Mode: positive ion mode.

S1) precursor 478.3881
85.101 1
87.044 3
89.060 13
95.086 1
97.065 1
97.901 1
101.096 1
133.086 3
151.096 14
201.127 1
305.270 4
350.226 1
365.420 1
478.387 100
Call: Fragments with one fitting formula: 133.086 C6H13O3+, 97.065 C6H9O+, 95.086 C7H11+, 89.060 C4H9O2+, 87.044 C4H7O2+, 85.101 C6H13+. Commonly read as 133.086 (polyethylene glycol unit), 89.060 (polyethylene glycol unit), though other structures fit. Formula: undetermined. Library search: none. It comes off at 440 s.

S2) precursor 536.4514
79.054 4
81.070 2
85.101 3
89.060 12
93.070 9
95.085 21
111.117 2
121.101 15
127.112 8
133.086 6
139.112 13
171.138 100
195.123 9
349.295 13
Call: Candidate ion formulas, none certain: C29H62NO7+ 0.69. If right, neutral C29H58O7, [M+NH4]+. Under C29H62NO7+: main product ions: 349.295 C19H41O5+, 195.123 C8H19O5+, 171.138 C10H19O2+, 139.112 C9H15O+, 127.112 C8H15O+, 121.101 C9H13+, 95.085 C7H11+, 93.070 C7H9+. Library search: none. It comes off at 441 s.

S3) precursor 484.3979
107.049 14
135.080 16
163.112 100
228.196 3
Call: Candidate ion formulas, none certain: C28H54NO5+ 0.56. Under C28H54NO5+: peaks explained: 163.112 C11H15O+, 135.080 C9H11O+, 107.049 C7H7O+. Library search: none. It comes off at 441 s.

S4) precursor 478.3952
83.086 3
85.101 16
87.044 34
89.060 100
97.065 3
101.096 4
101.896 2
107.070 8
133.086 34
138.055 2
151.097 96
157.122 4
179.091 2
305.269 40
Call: Fragments with one fitting formula: 151.097 C6H15O4+, 133.086 C6H13O3+, 107.070 C4H11O3+, 89.060 C4H9O2+, 87.044 C4H7O2+, 85.101 C6H13+. Commonly read as 133.086 (polyethylene glycol unit), 89.060 (polyethylene glycol unit), though other structures fit. Formula: undetermined. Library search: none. It comes off at 442 s.

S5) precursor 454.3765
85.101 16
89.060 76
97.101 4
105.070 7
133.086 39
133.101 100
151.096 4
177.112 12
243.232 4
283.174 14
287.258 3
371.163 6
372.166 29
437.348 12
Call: Fragments with one fitting formula: 133.101 C10H13+, 133.086 C6H13O3+, 105.070 C8H9+, 89.060 C4H9O2+, 85.101 C6H13+. Commonly read as 133.086 (polyethylene glycol unit), 89.060 (polyethylene glycol unit), though other structures fit. Formula: undetermined. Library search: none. It comes off at 443 s.

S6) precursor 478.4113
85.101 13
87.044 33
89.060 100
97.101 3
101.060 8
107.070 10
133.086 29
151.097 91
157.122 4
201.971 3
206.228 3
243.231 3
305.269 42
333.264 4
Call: Candidate ion formulas, none certain: C26H56NO6+ 0.58. Under C26H56NO6+: peaks explained: 305.269 C17H37O4+, 157.122 C9H17O2+, 151.097 C6H15O4+, 107.070 C4H11O3+, 101.060 C5H9O2+, 87.044 C4H7O2+, 85.101 C6H13+. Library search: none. It comes off at 444 s.

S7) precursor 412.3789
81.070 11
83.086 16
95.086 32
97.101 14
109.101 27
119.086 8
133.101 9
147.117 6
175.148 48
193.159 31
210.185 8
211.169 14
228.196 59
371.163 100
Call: Fragments with one fitting formula: 147.117 C11H15+, 133.101 C10H13+, 119.086 C9H11+, 109.101 C8H13+, 97.101 C7H13+, 95.086 C7H11+, 83.086 C6H11+, 81.070 C6H9+. Formula: undetermined. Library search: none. It comes off at 445 s.

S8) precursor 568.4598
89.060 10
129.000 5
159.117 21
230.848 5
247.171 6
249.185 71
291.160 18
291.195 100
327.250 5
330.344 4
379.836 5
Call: Fragments with one fitting formula: 159.117 C12H15+, 89.060 C4H9O2+. Formula: undetermined. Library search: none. It comes off at 445 s.

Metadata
Source given for the study: environmental samples
Instrument: Q Exactive
Study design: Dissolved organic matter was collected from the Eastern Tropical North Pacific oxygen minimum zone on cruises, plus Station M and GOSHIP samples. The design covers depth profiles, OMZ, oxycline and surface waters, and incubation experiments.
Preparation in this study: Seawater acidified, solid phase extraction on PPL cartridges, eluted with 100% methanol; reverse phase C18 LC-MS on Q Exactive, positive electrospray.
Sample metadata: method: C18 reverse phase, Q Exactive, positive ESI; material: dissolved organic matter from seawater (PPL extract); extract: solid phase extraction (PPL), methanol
Data set: Lab ETNP 2017 and 2018
